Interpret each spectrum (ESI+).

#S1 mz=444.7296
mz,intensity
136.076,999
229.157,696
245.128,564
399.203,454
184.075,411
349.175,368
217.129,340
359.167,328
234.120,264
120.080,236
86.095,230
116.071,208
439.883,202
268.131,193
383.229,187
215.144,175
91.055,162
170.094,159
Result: By mass alone: 136.076 C8H10NO+, 120.080 C8H10N+, 116.071 C5H10NO2+. It comes off at 199 s.

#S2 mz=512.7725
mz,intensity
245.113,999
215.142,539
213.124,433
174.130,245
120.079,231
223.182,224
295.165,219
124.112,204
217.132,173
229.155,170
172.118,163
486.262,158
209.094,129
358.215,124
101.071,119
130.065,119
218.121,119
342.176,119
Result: By mass alone: 130.065 C9H8N+, 124.112 C8H14N+, 101.071 C4H9N2O+. It comes off at 203 s.

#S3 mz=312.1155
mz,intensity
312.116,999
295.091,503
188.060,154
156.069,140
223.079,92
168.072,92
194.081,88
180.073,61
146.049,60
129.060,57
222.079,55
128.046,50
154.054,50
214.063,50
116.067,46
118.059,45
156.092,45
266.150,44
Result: Precursor loses C5H8O4 to 180.073. It comes off at 173 s.

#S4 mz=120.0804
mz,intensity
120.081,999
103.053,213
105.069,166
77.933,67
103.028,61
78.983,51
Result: Composition C8H10N+; not identified further. It comes off at 229 s.

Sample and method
MS platform: maXis
Study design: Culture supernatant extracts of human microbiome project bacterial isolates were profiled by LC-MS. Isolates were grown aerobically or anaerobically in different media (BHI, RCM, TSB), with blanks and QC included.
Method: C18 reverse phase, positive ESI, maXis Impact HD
Run type: blank
Data set: HMP cultures full set
Tags: bacteria, cultures, gut
